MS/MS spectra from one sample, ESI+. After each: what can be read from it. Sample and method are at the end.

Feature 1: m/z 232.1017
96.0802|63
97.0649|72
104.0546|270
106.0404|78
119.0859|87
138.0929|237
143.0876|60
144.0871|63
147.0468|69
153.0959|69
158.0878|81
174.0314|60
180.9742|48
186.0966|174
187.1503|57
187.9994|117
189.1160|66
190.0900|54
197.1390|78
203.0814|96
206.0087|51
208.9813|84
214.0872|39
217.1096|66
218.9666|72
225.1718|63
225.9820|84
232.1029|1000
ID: Neutral losses: CH2O2 to 186.0966. Tentative composition C10H18NO3S+. A better scan would help confirm this. RT 2.3 min.

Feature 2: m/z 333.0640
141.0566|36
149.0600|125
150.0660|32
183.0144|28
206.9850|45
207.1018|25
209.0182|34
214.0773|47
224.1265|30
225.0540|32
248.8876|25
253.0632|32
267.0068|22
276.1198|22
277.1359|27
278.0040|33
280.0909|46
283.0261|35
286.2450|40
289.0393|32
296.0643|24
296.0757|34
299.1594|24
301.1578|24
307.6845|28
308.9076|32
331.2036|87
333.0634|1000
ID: Composition C12H14N4NaO4S+; not identified further. Another ion of the same compound would help confirm this. RT 2.4 min.

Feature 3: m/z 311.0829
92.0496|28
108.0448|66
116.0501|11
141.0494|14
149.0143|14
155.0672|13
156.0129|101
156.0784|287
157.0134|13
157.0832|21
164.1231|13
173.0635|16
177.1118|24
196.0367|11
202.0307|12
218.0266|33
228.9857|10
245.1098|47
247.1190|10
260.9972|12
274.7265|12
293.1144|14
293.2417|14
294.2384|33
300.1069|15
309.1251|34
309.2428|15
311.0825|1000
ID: Likely Sulfadimethoxine, COc1cc(NS(=O)(=O)c2ccc(N)cc2)nc(OC)n1 or a close isomer (C12H14N4O4S, [M+H]+). Likely class: Benzene and substituted derivatives. Confidence 0.81. RT 2.4 min.
Chance of each structure for C12H14N4O4S [M+H]+: Sulfadimethoxine, COc1cc(NS(=O)(=O)c2ccc(N)cc2)nc(OC)n1, p=0.44 | Sulfadoxine, COc1ncnc(NS(=O)(=O)c2ccc(N)cc2)c1OC, p=0.16 | sulphamoprine, COc1cc(OC)nc(NS(=O)(=O)c2ccc(N)cc2)n1, p=0.14 | something else, p=0.26

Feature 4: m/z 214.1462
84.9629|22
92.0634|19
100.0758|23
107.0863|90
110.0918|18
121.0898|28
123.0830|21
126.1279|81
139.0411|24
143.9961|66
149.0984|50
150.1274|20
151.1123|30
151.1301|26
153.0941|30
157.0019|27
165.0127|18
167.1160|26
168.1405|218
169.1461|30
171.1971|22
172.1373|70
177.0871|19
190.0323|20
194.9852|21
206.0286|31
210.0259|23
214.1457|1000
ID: Neutral losses: C2H2O to 172.1373, CH2O2 to 168.1405. Composition C11H20NO3+; not identified further. A better scan would help confirm this. Confidence 0.97. RT 2.4 min.

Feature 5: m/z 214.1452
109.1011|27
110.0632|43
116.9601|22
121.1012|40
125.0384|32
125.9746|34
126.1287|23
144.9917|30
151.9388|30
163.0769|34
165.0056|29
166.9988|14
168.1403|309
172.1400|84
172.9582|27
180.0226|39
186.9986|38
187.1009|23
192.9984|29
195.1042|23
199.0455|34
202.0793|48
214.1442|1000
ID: Neutral losses: CH2O2 to 168.1403. Tentative composition C11H20NO3+. RT 2.5 min.

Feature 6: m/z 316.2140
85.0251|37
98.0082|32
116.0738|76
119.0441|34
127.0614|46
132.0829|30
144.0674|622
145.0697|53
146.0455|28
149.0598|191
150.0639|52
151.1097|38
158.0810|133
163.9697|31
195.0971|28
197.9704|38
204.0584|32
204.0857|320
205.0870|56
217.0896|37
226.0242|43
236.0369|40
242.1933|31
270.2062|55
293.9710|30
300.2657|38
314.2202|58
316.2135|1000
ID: Tentative composition C16H30NO5+. Confidence 0.55. RT 2.5 min.

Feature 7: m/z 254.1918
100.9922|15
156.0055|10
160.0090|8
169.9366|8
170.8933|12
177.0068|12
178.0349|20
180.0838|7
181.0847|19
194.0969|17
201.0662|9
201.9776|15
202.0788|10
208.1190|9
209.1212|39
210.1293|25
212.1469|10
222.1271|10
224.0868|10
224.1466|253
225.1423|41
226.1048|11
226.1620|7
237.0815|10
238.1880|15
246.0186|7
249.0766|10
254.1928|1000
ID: Tentative composition C18H24N+. Confidence 0.57. RT 2.5 min.

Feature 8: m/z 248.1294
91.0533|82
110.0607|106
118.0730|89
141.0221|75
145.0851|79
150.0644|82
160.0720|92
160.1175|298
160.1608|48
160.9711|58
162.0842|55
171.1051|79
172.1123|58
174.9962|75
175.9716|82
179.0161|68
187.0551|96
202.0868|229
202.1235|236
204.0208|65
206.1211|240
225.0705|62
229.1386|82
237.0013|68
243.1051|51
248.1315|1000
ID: Neutral losses: C2H2O to 206.1211, CH2O2 to 202.1235, C2H6O to 202.0868. Ion C14H18NO3+, likely [M+H]+ of C14H17NO3; structure open. RT 2.5 min.

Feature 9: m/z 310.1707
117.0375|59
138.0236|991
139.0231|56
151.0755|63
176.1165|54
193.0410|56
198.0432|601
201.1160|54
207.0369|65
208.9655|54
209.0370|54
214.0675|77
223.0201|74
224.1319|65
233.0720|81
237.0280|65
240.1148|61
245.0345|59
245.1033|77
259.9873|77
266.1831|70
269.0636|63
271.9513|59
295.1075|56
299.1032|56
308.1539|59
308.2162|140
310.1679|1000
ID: Formula candidates: C13H28NO5S+, score 0.08. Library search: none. RT 2.6 min.

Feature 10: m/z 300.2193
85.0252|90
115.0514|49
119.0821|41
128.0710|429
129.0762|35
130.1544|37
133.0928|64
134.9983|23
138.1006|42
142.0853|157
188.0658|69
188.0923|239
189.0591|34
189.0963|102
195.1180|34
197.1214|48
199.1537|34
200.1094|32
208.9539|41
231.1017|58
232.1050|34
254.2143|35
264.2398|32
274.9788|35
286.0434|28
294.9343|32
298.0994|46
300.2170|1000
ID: Tentative composition C16H30NO4+. A better scan would help confirm this. RT 2.6 min.

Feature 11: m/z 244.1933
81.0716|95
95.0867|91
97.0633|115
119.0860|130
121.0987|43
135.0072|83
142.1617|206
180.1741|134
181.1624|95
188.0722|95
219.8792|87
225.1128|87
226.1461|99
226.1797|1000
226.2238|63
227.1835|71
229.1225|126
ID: Tentative composition C13H26NO3+. Confidence 0.65. RT 2.7 min.

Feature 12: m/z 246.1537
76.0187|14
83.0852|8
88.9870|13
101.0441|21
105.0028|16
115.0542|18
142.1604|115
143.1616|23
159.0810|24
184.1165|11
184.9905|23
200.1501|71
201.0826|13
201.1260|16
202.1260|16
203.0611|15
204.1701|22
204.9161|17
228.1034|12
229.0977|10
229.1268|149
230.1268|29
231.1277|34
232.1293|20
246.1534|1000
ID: Neutral losses: NH3 to 229.1268, CH2O2 to 200.1501. Tentative composition C12H24NO2S+. A better scan would help confirm this. RT 2.7 min.

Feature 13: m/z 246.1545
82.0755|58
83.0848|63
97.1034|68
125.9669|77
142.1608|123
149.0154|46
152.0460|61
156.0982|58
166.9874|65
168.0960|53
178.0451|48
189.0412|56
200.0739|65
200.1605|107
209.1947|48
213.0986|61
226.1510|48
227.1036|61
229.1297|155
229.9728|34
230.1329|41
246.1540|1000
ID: Neutral losses: NH3 to 229.1297. Tentative composition C12H24NO2S+. A better scan would help confirm this. RT 2.7 min.

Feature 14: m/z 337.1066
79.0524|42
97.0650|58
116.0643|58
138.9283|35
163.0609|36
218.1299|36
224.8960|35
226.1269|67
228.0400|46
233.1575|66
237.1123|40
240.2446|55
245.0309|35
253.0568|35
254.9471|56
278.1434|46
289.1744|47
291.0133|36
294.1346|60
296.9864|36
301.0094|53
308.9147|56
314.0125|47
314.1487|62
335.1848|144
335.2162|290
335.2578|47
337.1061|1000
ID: Tentative composition C18H18NaO5+. Another ion of the same compound would help confirm this. RT 2.8 min.

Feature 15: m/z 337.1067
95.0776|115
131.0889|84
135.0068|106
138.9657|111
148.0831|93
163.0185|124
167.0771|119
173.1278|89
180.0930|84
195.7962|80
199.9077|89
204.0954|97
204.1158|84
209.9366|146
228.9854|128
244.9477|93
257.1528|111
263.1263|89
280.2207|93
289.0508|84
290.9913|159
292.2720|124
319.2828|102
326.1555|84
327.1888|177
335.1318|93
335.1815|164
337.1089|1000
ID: Tentative composition C18H18NaO5+. Another ion of the same compound would help confirm this. RT 2.8 min.

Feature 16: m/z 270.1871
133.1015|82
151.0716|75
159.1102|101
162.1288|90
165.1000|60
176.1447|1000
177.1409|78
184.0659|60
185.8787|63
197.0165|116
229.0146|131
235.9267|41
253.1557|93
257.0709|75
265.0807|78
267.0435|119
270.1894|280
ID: Ion C18H24NO+, likely [M+H]+ of C18H23NO; structure open. A better scan would help confirm this. Confidence 0.88. RT 2.8 min.

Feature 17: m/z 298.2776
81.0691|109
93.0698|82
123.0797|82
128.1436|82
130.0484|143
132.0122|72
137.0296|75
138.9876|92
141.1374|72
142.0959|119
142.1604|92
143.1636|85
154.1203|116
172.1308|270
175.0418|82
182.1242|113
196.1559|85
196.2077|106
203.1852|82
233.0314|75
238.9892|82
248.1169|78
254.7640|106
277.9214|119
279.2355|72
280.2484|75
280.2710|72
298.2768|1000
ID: Tentative composition C18H36NO2+. A better scan would help confirm this. RT 2.8 min.

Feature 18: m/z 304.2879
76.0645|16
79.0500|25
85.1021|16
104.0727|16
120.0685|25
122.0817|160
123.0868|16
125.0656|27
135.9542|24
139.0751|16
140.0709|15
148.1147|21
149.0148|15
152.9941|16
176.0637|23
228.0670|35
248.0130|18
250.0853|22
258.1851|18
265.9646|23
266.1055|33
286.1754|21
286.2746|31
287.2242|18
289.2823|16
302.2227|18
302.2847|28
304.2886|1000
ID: Tentative composition C17H38NO3+. A better scan would help confirm this. RT 3.1 min.

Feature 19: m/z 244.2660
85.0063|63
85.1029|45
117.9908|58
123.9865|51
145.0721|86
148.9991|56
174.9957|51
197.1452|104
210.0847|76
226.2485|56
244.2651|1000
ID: Tentative composition C15H34NO+. A better scan would help confirm this. RT 3.1 min.

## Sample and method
Sample origin: Mus musculus
MS platform: maXis
Treatment: poly I:C, no Streptococcus
Material: fetal brain
Title: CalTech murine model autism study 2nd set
